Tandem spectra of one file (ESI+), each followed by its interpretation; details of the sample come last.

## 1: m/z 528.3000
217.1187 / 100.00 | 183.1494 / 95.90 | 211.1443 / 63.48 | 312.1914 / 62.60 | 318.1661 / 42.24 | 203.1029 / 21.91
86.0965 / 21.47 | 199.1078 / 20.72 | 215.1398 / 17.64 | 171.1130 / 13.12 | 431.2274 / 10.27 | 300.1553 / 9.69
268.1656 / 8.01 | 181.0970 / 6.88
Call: Small ions: 171.1130 C8H15N2O2+, 86.0965 C5H12N+. Often a marker: 86.0965 (leucine or isoleucine immonium); isomers are possible. No formula scored well. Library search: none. Eluted at 1.5 min.

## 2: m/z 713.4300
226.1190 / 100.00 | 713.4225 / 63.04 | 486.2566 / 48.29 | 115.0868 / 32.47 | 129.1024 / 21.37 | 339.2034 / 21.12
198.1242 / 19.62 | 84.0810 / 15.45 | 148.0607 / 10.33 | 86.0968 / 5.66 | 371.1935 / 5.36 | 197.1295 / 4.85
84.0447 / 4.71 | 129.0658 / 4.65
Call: Small ions: 148.0607 C5H10NO4+, 129.1024 C6H13N2O+, 115.0868 C5H11N2O+, 86.0968 C5H12N+, 84.0810 C5H10N+. Often a marker: 84.0810 (lysine or pipecolate immonium); isomers are possible. No formula scored well. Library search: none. Eluted at 1.8 min.

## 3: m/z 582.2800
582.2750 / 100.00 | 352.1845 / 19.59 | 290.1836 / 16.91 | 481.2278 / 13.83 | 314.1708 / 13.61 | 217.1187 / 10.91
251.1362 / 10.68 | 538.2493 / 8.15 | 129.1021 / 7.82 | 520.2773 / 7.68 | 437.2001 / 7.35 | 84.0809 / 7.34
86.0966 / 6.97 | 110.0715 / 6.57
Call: Small ions: 129.1021 C6H13N2O+, 110.0715 C5H8N3+, 86.0966 C5H12N+, 84.0809 C5H10N+. Often a marker: 110.0715 (histidine immonium), 86.0966 (leucine or isoleucine immonium), 84.0809 (lysine or pipecolate immonium); isomers are possible. No formula scored well. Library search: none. Eluted at 1.8 min.

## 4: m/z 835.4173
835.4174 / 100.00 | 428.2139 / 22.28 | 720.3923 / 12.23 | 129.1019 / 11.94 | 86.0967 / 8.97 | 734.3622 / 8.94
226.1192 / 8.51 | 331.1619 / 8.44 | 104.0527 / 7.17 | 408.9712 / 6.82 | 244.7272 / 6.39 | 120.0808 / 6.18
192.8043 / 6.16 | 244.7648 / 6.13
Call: C36H60N8NaO13+; most likely C36H60N8O13 as [M+Na]+. No structure assigned. Another ion of the same compound would help confirm this. Confidence 0.89. Eluted at 2.1 min.
Fragment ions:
86.0967 C5H12N+
120.0808 C8H10N+
129.1019 C6H13N2O+
226.1192 C10H16N3O3+
734.3622 C35H52N5O12+
835.4174 precursor

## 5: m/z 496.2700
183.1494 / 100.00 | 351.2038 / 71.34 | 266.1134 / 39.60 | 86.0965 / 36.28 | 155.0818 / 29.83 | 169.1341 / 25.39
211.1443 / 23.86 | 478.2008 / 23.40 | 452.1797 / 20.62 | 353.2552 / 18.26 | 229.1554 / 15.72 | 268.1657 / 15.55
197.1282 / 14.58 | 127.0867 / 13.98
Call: Small ions: 169.1341 C9H17N2O+, 155.0818 C7H11N2O2+, 127.0867 C6H11N2O+, 86.0965 C5H12N+. Often a marker: 86.0965 (leucine or isoleucine immonium); isomers are possible. No formula scored well. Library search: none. Eluted at 2.4 min.

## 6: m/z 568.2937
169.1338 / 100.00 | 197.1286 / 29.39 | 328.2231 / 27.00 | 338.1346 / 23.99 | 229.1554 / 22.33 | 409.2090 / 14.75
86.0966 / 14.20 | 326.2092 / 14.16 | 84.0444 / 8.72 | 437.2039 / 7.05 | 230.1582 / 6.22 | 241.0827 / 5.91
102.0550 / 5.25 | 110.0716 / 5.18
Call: Small ions: 169.1338 C9H17N2O+, 110.0716 C5H8N3+, 102.0550 C4H8NO2+, 86.0966 C5H12N+, 84.0444 C4H6NO+. No formula scored well. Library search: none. Eluted at 2.5 min.

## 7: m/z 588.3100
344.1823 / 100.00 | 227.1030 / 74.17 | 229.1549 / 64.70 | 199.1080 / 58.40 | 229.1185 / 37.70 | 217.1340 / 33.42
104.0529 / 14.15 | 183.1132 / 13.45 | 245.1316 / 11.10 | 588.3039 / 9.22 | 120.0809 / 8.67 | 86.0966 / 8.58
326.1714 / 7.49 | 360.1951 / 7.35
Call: Small ions: 120.0809 C8H10N+, 86.0966 C5H12N+. Candidate ion formulas, none certain: C31H46N3O6S+ (score 0.20, explains 98%). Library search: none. Eluted at 2.7 min.

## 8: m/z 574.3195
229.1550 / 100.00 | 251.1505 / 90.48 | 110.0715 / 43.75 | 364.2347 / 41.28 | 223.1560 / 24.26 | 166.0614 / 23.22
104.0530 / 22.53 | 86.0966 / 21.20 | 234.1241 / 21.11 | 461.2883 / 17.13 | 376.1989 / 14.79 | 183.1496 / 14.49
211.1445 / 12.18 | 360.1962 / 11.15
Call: Small ions: 110.0715 C5H8N3+, 86.0966 C5H12N+. Often a marker: 110.0715 (histidine immonium), 86.0966 (leucine or isoleucine immonium); isomers are possible. Candidate ion formulas, none certain: C24H44N7O9+ (score 0.25, explains 95%). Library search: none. Eluted at 2.7 min.

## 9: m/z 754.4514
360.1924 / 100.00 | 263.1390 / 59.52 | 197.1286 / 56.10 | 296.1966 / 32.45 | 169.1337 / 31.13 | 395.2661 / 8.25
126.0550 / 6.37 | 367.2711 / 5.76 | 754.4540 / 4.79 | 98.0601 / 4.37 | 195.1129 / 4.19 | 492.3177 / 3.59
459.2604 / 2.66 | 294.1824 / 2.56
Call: C39H60N7O8+; most likely C39H59N7O8 as [M+H]+. No structure assigned. Likely class: Polypeptides. Confidence 0.88. Eluted at 3.0 min.
Candidates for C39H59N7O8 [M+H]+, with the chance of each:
CC(C)C(N)C(=O)N1CCCC1C(=O)NC(C(=O)NC(C(=O)N1CCCC1C(=O)N1CCCC1C(=O)NC(Cc1ccccc1)C(=O)O)C(C)C)C(C)C (in silico) (0.12)
something else (0.88)
Fragment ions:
98.0601 C5H8NO+
126.0550 C6H8NO2+
169.1337 C9H17N2O+
195.1129 C10H15N2O2+
197.1286 C10H17N2O2+
263.1390 C14H19N2O3+
296.1966 C15H26N3O3+
367.2711 C19H35N4O3+
395.2661 C20H35N4O4+
754.4540 precursor

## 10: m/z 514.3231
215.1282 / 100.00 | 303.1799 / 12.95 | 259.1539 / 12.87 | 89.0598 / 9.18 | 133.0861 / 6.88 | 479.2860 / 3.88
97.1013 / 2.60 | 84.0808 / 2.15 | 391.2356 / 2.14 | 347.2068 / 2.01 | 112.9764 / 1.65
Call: C23H48NO11+; most likely C23H44O11 as [M+NH4]+. No structure assigned. Confidence 0.88. Eluted at 3.4 min.
Candidates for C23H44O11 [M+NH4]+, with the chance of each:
O=C(O)CCCCCCCC(=O)OCCOCCOCCOCCOCCOCCOCCO (in silico) (0.15)
O=C(CCCCCCCC(=O)OCCOCCOCCOCCO)OCCOCCOCCO (in silico) (0.07)
something else (0.78)
Fragment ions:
89.0598 C4H9O2+
133.0861 C6H13O3+
215.1282 C11H19O4+
259.1539 C13H23O5+

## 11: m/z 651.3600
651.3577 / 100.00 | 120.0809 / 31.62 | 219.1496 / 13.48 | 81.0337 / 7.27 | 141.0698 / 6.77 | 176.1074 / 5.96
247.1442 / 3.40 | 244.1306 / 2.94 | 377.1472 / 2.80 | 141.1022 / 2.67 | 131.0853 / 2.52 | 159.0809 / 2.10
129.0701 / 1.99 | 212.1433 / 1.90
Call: Small ions: 141.1022 C7H13N2O+, 141.0698 C11H9+, 131.0853 C10H11+, 129.0701 C10H9+, 120.0809 C8H10N+, 81.0337 C5H5O+. Often a marker: 120.0809 (phenylalanine immonium); isomers are possible. No formula scored well. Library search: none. Eluted at 3.5 min.

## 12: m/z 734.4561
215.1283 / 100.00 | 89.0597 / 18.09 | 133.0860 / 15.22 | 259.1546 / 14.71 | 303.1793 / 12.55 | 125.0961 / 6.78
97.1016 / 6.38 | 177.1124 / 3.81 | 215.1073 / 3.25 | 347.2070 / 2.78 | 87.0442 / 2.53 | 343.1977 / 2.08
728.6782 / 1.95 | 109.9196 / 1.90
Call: C33H68NO16+; most likely C33H64O16 as [M+NH4]+. No structure assigned. Confidence 0.86. Eluted at 3.5 min.
Fragment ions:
89.0597 C4H9O2+
97.1016 C7H13+
125.0961 C8H13O+
133.0860 C6H13O3+
215.1283 C11H19O4+
259.1546 C13H23O5+

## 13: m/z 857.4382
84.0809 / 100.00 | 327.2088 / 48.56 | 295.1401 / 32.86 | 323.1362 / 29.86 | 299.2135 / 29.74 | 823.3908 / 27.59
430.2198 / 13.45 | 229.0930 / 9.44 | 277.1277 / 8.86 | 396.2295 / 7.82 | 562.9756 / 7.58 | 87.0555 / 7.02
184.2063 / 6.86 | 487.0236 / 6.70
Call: Small ions: 87.0555 C3H7N2O+, 84.0809 C5H10N+. Often a marker: 84.0809 (lysine or pipecolate immonium); isomers are possible. No formula scored well. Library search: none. Eluted at 4.6 min.

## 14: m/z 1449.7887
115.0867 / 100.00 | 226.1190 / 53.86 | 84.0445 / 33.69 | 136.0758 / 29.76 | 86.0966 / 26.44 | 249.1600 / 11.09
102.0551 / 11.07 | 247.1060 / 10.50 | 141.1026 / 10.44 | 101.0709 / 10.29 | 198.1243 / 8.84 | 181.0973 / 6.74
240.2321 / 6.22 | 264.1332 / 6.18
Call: Tentatively CCCCCCCCCCCCC(O)CC(=O)NC(CCC(=O)O)C(=O)NC(CCCN)C(=O)NC1Cc2ccc(cc2)OC(=O)C(C(C)CC)NC(=O)C(Cc2ccc(O)cc2)NC(=O)C(CCC(N)=O)NC(=O)C2CCCN2C(=O)C(C)NC(=O)C(CCC(=O)O)NC(=O)C(C(C)O)NC1=O or a related isomer (C71H108N12O20, [M+H]+). Likely class: Peptidomimetics. Confidence 0.53. Eluted at 4.7 min.
Candidates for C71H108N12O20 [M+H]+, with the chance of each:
CCCCCCCCCCCCC(O)CC(=O)NC(CCC(=O)O)C(=O)NC(CCCN)C(=O)NC1Cc2ccc(cc2)OC(=O)C(C(C)CC)NC(=O)C(Cc2ccc(O)cc2)NC(=O)C(CCC(N)=O)NC(=O)C2CCCN2C(=O)C(C)NC(=O)C(CCC(=O)O)NC(=O)C(C(C)O)NC1=O (0.30)
CCC(C)C1NC(=O)C(Cc2ccc(O)cc2)NC(=O)C(CCC(N)=O)NC(=O)C2CCCN2C(=O)C(C)NC(=O)C(CCC(=O)O)NC(=O)C(C(C)O)NC(=O)C(NC(=O)C(CCCN)NC(=O)C(CCC(=O)O)NC(=O)CC(O)CCCCCCCCCC(C)C)Cc2ccc(cc2)OC1=O (in silico) (0.12)
CCCCCCCCCCCCCC(O)CC(=O)NC(CCC(=O)O)C(=O)NC(CCCN)C(=O)NC1Cc2ccc(cc2)OC(=O)C(C(C)C)NC(=O)C(Cc2ccc(O)cc2)NC(=O)C(CCC(N)=O)NC(=O)C2CCCN2C(=O)C(C)NC(=O)C(CCC(=O)O)NC(=O)C(C(C)O)NC1=O (0.07)
CCCCCCCCCCCCCC(O)CC(=O)NC(CCC(=O)O)C(=O)NC(CCCN)C(=O)NC1C(=O)NC(C(C)O)C(=O)NC(CCC(=O)O)C(=O)NC(C)C(=O)N2CCCC2C(=O)NC(CCC(N)=O)C(=O)NC(Cc2ccc(O)cc2)C(=O)NC(C(C)CC)C(=O)Oc2ccc1cc2 (0.05)
something else (0.46)
Fragment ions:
84.0445 C4H6NO+
86.0966 C5H12N+
101.0709 C4H9N2O+
102.0551 C4H8NO2+
115.0867 C5H11N2O+
136.0758 C8H10NO+
141.1026 C7H13N2O+
181.0973 C9H13N2O2+
198.1243 C9H16N3O2+
226.1190 C10H16N3O3+
240.2321 C15H30NO+
247.1060 C9H11N8O+
249.1600 C14H21N2O2+

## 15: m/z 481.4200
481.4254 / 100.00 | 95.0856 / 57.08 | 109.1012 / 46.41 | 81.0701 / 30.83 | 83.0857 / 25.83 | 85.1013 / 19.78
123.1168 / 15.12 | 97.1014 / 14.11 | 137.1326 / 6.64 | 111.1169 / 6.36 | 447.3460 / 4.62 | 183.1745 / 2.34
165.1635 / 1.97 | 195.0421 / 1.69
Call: Small ions: 137.1326 C10H17+, 123.1168 C9H15+, 111.1169 C8H15+, 109.1012 C8H13+, 97.1014 C7H13+, 95.0856 C7H11+, 85.1013 C6H13+, 83.0857 C6H11+, 81.0701 C6H9+. Candidate ion formulas, none certain: C29H57N2OS+ (score 0.10, explains 85%). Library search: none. Eluted at 5.1 min.

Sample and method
Organism: Bacillus subtilis
Instrument: Q Exactive
Preparation in this study: Cultures in LB at 30 C for 18 h; cells quenched in cold methanol, sonicated, dried, resuspended in 50% methanol with 1% formic acid; C18 Kinetex column, Q-Exactive positive DDA, resolution 17,500.
Study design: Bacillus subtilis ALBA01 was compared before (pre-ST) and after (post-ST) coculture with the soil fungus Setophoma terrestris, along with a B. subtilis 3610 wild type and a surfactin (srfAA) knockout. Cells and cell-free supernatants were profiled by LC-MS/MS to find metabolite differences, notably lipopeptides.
Medium: LB
Project: Bacilus subtilis fungus interaction II
